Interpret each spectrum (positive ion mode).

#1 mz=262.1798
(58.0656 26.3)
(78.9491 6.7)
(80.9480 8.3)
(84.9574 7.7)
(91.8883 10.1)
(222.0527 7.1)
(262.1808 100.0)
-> Composition C16H24NO2+; not identified further. A better scan would help confirm this. RT = 7.2 min

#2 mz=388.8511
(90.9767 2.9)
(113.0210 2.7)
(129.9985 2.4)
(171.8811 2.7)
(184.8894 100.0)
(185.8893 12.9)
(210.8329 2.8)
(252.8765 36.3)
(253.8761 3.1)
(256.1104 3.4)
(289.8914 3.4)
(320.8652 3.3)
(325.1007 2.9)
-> Reads as inorganic or metal-containing ion. Estimated probability 0.80. RT = 7.2 min

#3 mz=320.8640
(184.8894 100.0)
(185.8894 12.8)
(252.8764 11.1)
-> Reads as inorganic or metal-containing ion. Estimated probability 0.80. RT = 7.2 min

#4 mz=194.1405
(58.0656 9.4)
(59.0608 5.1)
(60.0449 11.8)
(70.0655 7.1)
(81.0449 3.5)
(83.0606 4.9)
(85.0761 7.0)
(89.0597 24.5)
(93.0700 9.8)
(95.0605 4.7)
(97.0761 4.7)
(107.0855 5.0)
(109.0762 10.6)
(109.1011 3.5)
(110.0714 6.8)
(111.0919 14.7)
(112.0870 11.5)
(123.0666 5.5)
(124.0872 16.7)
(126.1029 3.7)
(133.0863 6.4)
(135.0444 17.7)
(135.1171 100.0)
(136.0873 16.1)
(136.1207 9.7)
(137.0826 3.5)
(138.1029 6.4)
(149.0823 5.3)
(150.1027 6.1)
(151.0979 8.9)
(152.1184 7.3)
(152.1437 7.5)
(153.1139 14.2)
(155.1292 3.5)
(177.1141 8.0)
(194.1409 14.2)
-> Composition C9H16N5+; not identified further. Another ion of the same compound would help confirm this. RT = 7.3 min

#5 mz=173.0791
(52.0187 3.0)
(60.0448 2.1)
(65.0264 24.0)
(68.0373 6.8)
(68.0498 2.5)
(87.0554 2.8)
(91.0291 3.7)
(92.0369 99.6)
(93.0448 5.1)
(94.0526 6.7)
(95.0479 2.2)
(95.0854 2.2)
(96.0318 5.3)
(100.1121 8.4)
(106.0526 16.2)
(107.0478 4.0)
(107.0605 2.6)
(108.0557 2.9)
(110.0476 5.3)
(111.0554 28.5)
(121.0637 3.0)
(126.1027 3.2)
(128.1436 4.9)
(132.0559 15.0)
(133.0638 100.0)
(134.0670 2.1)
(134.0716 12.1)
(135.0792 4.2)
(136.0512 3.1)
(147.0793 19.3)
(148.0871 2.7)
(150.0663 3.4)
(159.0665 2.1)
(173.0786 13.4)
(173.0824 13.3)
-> Fragments with one fitting formula: 134.0716 C7H8N3+, 111.0554 C5H7N2O+, 93.0448 C5H5N2+. RT = 7.3 min

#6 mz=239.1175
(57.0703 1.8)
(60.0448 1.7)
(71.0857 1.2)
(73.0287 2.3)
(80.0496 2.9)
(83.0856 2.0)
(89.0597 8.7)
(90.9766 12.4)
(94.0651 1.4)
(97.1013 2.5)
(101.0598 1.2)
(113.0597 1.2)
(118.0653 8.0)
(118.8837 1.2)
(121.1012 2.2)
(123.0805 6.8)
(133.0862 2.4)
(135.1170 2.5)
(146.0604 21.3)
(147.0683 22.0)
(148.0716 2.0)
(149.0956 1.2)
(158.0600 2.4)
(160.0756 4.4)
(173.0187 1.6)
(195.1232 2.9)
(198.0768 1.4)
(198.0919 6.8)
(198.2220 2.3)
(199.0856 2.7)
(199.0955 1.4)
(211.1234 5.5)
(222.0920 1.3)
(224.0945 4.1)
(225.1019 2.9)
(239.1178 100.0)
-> Composition C15H15N2O+; not identified further. A better scan would help confirm this. Estimated probability 0.96. RT = 7.3 min.
Peak formulas, by exact mass: m/z 57.0703 C4H9+; m/z 60.0448 C2H6NO+; m/z 80.0496 C5H6N+; m/z 94.0651 C6H8N+; m/z 118.0653 C8H8N+; m/z 123.0805 C8H11O+; m/z 146.0604 C9H8NO+ (loss of C6H7N); m/z 147.0683 C9H9NO+•; m/z 158.0600 C10H8NO+ (loss of C5H7N); m/z 160.0756 C10H10NO+ (loss of C5H5N); m/z 198.0919 C13H12NO+ (loss of C2H3N); m/z 211.1234 C14H15N2+ (loss of CO); m/z 222.0920 C15H12NO+ (loss of NH3); m/z 224.0945 C14H12N2O+•; m/z 225.1019 C14H13N2O+ (loss of CH2); m/z 239.1178 C15H15N2O+ (precursor)

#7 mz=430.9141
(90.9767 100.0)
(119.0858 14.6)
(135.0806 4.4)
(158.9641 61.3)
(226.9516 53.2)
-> Reads as salt cluster ion (C6H6O12Na7+). Estimated probability 0.84. RT = 7.3 min

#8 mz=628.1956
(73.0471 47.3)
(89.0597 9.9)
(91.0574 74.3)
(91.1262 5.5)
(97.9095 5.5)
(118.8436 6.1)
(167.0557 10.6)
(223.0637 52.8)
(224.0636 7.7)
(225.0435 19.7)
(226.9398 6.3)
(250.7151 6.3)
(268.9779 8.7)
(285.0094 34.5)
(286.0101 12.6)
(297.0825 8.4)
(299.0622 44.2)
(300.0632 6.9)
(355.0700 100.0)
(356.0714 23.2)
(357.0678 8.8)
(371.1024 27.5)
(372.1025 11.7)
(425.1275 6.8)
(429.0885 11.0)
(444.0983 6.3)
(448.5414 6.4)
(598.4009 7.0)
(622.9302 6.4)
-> Reads as siloxane background ion. Estimated probability 0.95. RT = 7.3 min

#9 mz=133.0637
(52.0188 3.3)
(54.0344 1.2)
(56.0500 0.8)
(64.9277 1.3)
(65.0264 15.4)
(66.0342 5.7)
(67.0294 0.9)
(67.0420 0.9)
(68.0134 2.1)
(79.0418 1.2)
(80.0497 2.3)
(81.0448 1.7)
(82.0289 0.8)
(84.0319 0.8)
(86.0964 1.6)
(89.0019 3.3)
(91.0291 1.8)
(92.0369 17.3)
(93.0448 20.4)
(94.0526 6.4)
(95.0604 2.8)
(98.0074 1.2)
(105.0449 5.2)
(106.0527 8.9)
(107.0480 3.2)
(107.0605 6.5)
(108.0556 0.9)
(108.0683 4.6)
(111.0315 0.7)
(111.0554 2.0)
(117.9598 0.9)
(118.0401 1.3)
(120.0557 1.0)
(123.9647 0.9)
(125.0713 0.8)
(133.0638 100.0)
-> Mass differences fit HCN to 106.0527. Fragments with one fitting formula: 118.0401 C6H4N3+, 105.0449 C6H5N2+, 93.0448 C5H5N2+, 91.0291 C5H3N2+, 86.0964 C5H12N+, 66.0342 C4H4N+. RT = 7.4 min

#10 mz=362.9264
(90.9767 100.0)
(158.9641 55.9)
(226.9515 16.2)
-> Reads as salt cluster ion (C5H5O10Na6+). Estimated probability 0.94. RT = 7.4 min

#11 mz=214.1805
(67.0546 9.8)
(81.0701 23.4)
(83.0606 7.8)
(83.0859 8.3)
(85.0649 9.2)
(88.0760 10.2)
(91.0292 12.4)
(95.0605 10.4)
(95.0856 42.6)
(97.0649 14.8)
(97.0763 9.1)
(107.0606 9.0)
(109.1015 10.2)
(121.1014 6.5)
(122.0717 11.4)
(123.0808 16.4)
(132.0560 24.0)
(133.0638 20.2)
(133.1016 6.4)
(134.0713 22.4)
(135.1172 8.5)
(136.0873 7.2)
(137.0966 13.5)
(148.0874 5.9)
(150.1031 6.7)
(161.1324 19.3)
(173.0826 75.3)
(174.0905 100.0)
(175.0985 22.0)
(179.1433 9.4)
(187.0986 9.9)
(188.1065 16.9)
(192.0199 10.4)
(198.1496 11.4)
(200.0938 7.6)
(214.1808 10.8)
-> C12H24NO2+; most likely C12H20O2 as [M+NH4]+. No structure assigned. Much of the strong signal is not assigned to this ion. RT = 7.4 min

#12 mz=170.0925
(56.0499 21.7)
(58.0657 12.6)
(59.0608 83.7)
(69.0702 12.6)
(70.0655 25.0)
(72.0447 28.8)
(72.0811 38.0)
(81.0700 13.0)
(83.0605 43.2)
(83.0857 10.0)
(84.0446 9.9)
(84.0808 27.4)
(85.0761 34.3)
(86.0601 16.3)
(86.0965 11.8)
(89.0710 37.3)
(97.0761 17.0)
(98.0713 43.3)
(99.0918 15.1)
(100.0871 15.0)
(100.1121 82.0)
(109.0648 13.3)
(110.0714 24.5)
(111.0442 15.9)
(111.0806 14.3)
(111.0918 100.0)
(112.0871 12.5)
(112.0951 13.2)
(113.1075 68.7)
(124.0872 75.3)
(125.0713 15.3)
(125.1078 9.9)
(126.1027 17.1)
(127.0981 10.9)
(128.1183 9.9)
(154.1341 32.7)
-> C7H12N3O2+; most likely C7H11N3O2 as [M+H]+. No structure assigned. Estimated probability 0.79. RT = 7.4 min.
Peak formulas, by exact mass: m/z 56.0499 C3H6N+; m/z 58.0657 C3H8N+; m/z 59.0608 C2H7N2+; m/z 69.0702 C5H9+; m/z 70.0655 C4H8N+; m/z 72.0447 C3H6NO+ (loss of C4H6N2O); m/z 72.0811 C4H10N+ (loss of C3H2N2O2); m/z 81.0700 C6H9+ (loss of CH3N3O2); m/z 83.0605 C4H7N2+ (loss of C3H5NO2); m/z 83.0857 C6H11+ (loss of CHN3O2); m/z 84.0446 C4H6NO+ (loss of C3H6N2O); m/z 84.0808 C5H10N+ (loss of C2H2N2O2); m/z 85.0761 C4H9N2+ (loss of C3H3NO2); m/z 86.0601 C4H8NO+ (loss of C3H4N2O); m/z 86.0965 C5H12N+ (loss of C2N2O2); m/z 89.0710 C3H9N2O+ (loss of C4H3NO); m/z 97.0761 C5H9N2+ (loss of C2H3NO2); m/z 98.0713 C4H8N3+ (loss of C3H4O2); m/z 99.0918 C5H11N2+ (loss of C2HNO2); m/z 100.0871 C4H10N3+ (loss of C3H2O2); m/z 110.0714 C5H8N3+ (loss of C2H4O2); m/z 111.0442 C6H7O2+ (loss of CH5N3); m/z 111.0918 C6H11N2+ (loss of CHNO2); m/z 112.0871 C5H10N3+ (loss of C2H2O2); m/z 124.0872 C6H10N3+ (loss of CH2O2); m/z 125.0713 C6H9N2O+ (loss of CH3NO); m/z 126.1027 C6H12N3+ (loss of CO2)
Structure candidates, most likely first: 6% 1-Methyl-L-histidine, Cn1cnc(CC(N)C(=O)O)c1 as [M+H]+; 6% 3-methylhistidine, C[n+]1c[nH]cc1CC(N)C(=O)O as [M+H]+; 4% 2-(1H-imidazol-5-ylmethylamino)propanoic acid, CC(NCc1cnc[nH]1)C(=O)O as [M+H]+; 84% other

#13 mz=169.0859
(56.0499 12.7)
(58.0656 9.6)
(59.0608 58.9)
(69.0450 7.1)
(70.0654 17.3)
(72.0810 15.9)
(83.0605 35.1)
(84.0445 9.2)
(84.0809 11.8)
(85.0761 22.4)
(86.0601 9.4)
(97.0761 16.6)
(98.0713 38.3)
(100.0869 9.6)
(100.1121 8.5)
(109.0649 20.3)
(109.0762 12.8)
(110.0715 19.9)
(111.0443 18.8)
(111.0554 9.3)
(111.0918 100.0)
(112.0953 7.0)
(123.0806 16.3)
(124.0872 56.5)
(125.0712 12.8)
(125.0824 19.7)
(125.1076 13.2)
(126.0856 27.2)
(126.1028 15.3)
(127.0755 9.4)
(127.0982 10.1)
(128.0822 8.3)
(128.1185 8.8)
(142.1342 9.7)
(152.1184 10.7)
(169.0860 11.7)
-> Mass differences fit CH2O2 to 123.0806, C2H4O2 to 109.0649. Fragments with one fitting formula: 128.0822 C5H10N3O+, 127.0755 C7H11O2+, 125.0712 C6H9N2O+, 124.0872 C6H10N3+, 123.0806 C8H11O+, 111.0918 C6H11N2+, 111.0554 C5H7N2O+, 111.0443 C6H7O2+, 110.0715 C5H8N3+, 109.0762 C6H9N2+, 109.0649 C7H9O+, 100.0869 C4H10N3+, 98.0713 C4H8N3+, 97.0761 C5H9N2+, 59.0608 C2H7N2+, 58.0656 C3H8N+. Commonly read as 110.0715 (histidine immonium), though other structures fit. RT = 7.4 min

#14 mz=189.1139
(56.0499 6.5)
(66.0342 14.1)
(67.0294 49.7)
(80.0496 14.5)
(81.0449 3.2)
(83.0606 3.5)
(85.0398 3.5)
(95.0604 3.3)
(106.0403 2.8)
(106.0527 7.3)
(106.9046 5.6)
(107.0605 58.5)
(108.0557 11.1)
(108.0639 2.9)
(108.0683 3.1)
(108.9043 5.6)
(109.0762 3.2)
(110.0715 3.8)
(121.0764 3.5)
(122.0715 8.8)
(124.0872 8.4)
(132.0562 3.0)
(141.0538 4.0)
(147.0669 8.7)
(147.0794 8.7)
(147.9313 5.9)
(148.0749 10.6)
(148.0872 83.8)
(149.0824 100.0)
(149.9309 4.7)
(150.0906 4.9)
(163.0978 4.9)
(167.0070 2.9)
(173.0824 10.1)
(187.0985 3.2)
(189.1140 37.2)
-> Tentative composition C10H13N4+. Estimated probability 0.69. RT = 7.4 min.
Peak formulas, by exact mass: m/z 56.0499 C3H6N+; m/z 66.0342 C4H4N+; m/z 67.0294 C3H3N2+; m/z 80.0496 C5H6N+; m/z 107.0605 C6H7N2+ (loss of C4H6N2); m/z 108.0557 C5H6N3+ (loss of C5H7N); m/z 122.0715 C6H8N3+ (loss of C4H5N); m/z 124.0872 C6H10N3+ (loss of C4H3N); m/z 147.0669 C7H7N4+ (loss of C3H6); m/z 148.0749 C7H8N4+•; m/z 148.0872 C8H10N3+ (loss of C2H3N); m/z 149.0824 C7H9N4+ (loss of C3H4); m/z 163.0978 C8H11N4+ (loss of C2H2); m/z 173.0824 C9H9N4+ (loss of CH4); m/z 189.1140 C10H13N4+ (precursor)

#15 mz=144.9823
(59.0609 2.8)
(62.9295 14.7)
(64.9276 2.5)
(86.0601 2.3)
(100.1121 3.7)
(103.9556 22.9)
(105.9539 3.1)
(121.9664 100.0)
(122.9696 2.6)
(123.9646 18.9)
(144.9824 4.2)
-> Reads as inorganic or metal-containing ion. Estimated probability 0.80. RT = 7.4 min

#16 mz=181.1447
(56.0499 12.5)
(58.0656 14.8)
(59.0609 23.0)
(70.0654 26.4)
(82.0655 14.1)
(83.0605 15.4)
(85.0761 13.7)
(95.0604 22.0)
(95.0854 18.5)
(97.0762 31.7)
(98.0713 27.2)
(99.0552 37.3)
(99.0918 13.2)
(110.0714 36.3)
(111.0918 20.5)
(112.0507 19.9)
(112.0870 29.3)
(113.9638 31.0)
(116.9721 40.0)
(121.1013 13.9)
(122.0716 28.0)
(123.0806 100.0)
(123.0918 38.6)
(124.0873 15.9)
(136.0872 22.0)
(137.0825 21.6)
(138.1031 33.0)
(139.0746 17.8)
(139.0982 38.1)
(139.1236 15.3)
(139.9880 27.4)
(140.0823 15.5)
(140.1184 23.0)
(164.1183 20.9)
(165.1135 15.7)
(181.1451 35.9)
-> Composition C9H17N4+; not identified further. A better scan would help confirm this. Estimated probability 0.96. RT = 7.4 min.
Peak formulas, by exact mass: m/z 56.0499 C3H6N+; m/z 58.0656 C3H8N+; m/z 59.0609 C2H7N2+; m/z 70.0654 C4H8N+; m/z 82.0655 C5H8N+ (loss of C4H9N3); m/z 83.0605 C4H7N2+ (loss of C5H10N2); m/z 85.0761 C4H9N2+ (loss of C5H8N2); m/z 95.0604 C5H7N2+ (loss of C4H10N2); m/z 95.0854 C7H11+ (loss of C2H6N4); m/z 97.0762 C5H9N2+ (loss of C4H8N2); m/z 98.0713 C4H8N3+ (loss of C5H9N); m/z 99.0918 C5H11N2+ (loss of C4H6N2); m/z 110.0714 C5H8N3+ (loss of C4H9N); m/z 111.0918 C6H11N2+ (loss of C3H6N2); m/z 112.0870 C5H10N3+ (loss of C4H7N); m/z 122.0716 C6H8N3+ (loss of C3H9N); m/z 123.0918 C7H11N2+ (loss of C2H6N2); m/z 124.0873 C6H10N3+ (loss of C3H7N); m/z 136.0872 C7H10N3+ (loss of C2H7N); m/z 137.0825 C6H9N4+ (loss of C3H8); m/z 138.1031 C7H12N3+ (loss of C2H5N); m/z 139.0982 C6H11N4+ (loss of C3H6); m/z 139.1236 C8H15N2+ (loss of CH2N2); m/z 140.1184 C7H14N3+ (loss of C2H3N); m/z 164.1183 C9H14N3+ (loss of NH3); m/z 165.1135 C8H13N4+ (loss of CH4); m/z 181.1451 C9H17N4+ (precursor)

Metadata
Run details: a blank or control run
Repository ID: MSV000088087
